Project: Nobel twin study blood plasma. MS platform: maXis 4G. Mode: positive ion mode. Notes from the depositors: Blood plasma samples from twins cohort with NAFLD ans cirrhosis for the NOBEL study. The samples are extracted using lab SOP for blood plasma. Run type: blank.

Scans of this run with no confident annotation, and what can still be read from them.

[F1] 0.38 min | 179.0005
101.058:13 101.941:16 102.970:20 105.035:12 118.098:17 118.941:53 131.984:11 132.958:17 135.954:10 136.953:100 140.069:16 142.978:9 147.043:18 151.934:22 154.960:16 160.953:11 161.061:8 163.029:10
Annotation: Reads as inorganic or metal-containing ion.

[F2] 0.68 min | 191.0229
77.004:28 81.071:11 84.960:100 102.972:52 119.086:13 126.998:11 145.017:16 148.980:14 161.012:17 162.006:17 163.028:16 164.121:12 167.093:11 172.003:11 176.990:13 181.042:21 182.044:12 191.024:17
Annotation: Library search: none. No formula scored well. Losses from the precursor: CO to 163.028, CH2O to 161.012, CH2O2 to 145.017.

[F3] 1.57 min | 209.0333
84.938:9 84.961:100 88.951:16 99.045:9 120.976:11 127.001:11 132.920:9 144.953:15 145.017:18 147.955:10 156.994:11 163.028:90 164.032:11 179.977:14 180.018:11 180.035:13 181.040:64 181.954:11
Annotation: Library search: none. No formula scored well. Losses from the precursor: CH2O2 to 163.028, CH2O2 + H2O to 145.017. By mass alone: 99.045 C5H7O2+.

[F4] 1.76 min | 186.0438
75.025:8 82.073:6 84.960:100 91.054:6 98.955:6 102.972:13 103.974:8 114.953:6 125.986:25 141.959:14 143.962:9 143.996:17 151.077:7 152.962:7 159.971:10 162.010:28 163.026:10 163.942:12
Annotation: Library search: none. No formula scored well. Losses from the precursor: C3H6 to 143.996.

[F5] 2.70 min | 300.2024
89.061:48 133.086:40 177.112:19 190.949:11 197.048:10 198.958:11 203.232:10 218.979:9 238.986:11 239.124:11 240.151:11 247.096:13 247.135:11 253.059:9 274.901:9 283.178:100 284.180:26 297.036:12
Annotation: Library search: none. No formula scored well. By mass alone: 89.061 C4H9O2+. Often a marker: 89.061 (polyethylene glycol unit); isomers are possible.

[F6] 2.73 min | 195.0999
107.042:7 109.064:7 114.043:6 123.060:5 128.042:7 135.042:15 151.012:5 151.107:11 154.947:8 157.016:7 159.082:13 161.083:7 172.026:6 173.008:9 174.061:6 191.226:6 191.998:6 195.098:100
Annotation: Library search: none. No formula scored well.

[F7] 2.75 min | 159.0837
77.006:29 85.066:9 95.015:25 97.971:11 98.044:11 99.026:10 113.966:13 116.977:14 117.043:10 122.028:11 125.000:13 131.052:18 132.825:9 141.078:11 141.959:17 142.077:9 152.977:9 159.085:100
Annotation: Tentative composition C8H15OS+.

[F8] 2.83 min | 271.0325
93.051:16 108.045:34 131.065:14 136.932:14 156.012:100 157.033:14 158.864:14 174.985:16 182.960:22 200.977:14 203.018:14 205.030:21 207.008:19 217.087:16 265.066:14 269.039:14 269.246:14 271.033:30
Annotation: [M+H]+ of C9H10N4O2S2; best candidate, uncertain: sulfamethizole, Cc1nnc(NS(=O)(=O)c2ccc(N)cc2)s1.
